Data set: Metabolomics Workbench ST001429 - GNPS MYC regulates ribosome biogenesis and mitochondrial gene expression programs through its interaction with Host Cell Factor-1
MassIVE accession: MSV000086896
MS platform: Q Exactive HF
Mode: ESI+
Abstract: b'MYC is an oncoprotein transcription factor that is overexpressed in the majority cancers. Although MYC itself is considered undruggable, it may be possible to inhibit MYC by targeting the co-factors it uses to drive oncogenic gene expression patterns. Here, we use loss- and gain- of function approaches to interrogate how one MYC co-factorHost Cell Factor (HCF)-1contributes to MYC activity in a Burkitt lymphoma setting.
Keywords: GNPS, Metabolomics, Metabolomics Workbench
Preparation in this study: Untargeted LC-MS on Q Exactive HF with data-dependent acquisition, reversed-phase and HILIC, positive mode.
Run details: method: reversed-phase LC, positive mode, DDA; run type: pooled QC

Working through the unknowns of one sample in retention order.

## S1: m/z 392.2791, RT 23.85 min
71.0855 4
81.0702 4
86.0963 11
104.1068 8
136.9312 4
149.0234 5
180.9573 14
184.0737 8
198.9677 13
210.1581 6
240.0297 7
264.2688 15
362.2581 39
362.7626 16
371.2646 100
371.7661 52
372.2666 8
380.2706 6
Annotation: Small ions: 104.1068 C5H14NO+, 86.0963 C5H12N+. No formula scored well. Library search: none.

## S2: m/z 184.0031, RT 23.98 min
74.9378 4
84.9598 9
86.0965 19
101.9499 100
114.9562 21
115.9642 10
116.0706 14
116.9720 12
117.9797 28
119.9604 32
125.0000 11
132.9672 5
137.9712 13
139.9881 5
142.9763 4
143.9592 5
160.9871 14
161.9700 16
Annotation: Likely inorganic or metal-containing ion.

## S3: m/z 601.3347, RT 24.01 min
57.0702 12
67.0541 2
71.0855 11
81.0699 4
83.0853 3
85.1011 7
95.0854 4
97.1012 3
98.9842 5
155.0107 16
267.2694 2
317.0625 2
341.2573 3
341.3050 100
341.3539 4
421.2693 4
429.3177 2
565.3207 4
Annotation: Probably LPI 18:0, C27H53O12P, as [M+H]+.
Fragment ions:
341.3050 = C21H41O3+
155.0107 = C3H8O5P+
98.9842 = H4O4P+
95.0854 = C7H11+
85.1011 = C6H13+
71.0855 = C5H11+
57.0702 = C4H9+

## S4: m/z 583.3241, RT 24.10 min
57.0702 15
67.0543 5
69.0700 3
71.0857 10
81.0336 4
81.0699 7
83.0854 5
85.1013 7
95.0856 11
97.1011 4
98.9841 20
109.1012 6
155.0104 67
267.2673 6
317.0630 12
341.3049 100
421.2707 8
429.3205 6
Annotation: A weak lead: LPI 18:0, C27H53O12P, [M+H-H2O]+.
Fragment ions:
429.3205 = C24H45O6+ (C3H7O5P lost)
421.2707 = C21H42O6P+ (C6H10O5 lost)
341.3049 = C21H41O3+
317.0630 = C9H18O10P+
155.0104 = C3H8O5P+
109.1012 = C8H13+
98.9841 = H4O4P+
95.0856 = C7H11+
85.1013 = C6H13+
83.0854 = C6H11+
81.0699 = C6H9+
81.0336 = C5H5O+
71.0857 = C5H11+
67.0543 = C5H7+
57.0702 = C4H9+

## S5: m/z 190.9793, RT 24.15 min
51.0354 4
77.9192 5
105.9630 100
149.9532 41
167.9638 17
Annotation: Likely inorganic or metal-containing ion.

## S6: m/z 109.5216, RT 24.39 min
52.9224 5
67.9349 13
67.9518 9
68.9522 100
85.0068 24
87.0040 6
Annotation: Likely inorganic or metal-containing ion.

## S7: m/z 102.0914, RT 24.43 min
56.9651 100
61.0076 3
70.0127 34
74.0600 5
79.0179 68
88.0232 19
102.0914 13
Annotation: Ion formula probably C5H12NO+. The call may need more than this one scan. Much of the strong signal is not assigned to this ion.

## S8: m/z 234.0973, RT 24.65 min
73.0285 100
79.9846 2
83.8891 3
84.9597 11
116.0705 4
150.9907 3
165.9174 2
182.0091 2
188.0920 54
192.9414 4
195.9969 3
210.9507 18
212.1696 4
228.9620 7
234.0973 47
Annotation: Composition C9H16NO6+; not identified further. This scan alone may not settle the call.
Fragment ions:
234.0973 = precursor
188.0920 = C8H14NO4+ (CH2O2 lost)
73.0285 = C3H5O2+ (C6H11NO4 lost)
Chance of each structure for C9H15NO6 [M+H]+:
0.11 2-[bis(2-formyloxyethyl)amino]ethyl formate, O=COCCN(CCOC=O)CCOC=O
0.08 3-[bis(2-carboxyethyl)amino]propanoic acid, O=C(O)CCN(CCC(=O)O)CCC(=O)O
0.81 none of these

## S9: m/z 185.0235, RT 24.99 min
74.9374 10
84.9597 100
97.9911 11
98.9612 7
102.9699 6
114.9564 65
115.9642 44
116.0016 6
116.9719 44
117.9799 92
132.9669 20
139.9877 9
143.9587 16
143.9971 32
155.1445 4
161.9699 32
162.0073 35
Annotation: Likely inorganic or metal-containing ion.

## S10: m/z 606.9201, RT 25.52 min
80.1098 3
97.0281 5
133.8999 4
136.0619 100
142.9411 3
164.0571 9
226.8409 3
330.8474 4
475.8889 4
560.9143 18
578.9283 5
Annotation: Mass differences fit CH2O2 to 560.9143. Small ions: 164.0571 C6H6N5O+, 136.0619 C5H6N5+, 97.0281 C5H5O2+. Often a marker: 136.0619 (protonated adenine); isomers are possible. No formula scored well. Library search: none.

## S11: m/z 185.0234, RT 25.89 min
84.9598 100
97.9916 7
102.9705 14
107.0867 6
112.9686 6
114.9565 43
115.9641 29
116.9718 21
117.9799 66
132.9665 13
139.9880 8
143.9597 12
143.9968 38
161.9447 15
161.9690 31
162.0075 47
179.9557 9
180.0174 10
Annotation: Likely inorganic or metal-containing ion.

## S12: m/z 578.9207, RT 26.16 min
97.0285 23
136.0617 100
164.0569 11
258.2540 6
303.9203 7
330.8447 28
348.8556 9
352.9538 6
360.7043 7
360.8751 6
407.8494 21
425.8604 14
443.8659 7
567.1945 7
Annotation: Small ions: 164.0569 C6H6N5O+, 136.0617 C5H6N5+, 97.0285 C5H5O2+. Often a marker: 136.0617 (protonated adenine); isomers are possible. No formula scored well. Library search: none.

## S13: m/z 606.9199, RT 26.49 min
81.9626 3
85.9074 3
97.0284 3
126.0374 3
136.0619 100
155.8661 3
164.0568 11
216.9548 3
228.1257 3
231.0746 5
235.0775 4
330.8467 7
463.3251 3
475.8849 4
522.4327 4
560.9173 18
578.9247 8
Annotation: Small ions: 164.0568 C6H6N5O+, 136.0619 C5H6N5+. Often a marker: 136.0619 (protonated adenine); isomers are possible. No formula scored well. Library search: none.

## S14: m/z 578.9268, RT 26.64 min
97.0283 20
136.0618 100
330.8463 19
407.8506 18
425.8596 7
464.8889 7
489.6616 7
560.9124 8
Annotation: Small ions: 136.0618 C5H6N5+, 97.0283 C5H5O2+. Often a marker: 136.0618 (protonated adenine); isomers are possible. No formula scored well. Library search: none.

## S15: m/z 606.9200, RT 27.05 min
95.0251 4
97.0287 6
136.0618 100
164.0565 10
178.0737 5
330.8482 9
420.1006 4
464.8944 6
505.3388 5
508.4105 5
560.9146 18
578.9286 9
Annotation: Mass differences fit CH2O2 to 560.9146. Small ions: 164.0565 C6H6N5O+, 136.0618 C5H6N5+, 97.0287 C5H5O2+. Often a marker: 136.0618 (protonated adenine); isomers are possible. No formula scored well. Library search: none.

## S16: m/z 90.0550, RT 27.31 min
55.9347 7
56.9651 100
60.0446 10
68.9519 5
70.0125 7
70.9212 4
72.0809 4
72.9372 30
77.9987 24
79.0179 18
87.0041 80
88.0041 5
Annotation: Composition C3H8NO2+; not identified further. Much of the strong signal is not assigned to this ion.

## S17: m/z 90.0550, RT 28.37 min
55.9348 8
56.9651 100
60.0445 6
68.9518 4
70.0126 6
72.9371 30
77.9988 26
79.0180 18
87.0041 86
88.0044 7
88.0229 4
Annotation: Composition C3H8NO2+; not identified further. This scan alone may not settle the call. Much of the strong signal is not assigned to this ion.

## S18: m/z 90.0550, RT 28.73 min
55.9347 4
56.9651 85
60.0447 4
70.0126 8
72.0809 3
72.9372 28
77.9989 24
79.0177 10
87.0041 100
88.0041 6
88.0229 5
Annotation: Composition C3H8NO2+; not identified further. Much of the strong signal is not assigned to this ion.

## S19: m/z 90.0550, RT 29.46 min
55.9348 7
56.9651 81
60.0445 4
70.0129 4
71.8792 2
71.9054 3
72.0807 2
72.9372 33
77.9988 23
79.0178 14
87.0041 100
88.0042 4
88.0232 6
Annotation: Composition C3H8NO2+; not identified further. Much of the strong signal is not assigned to this ion.
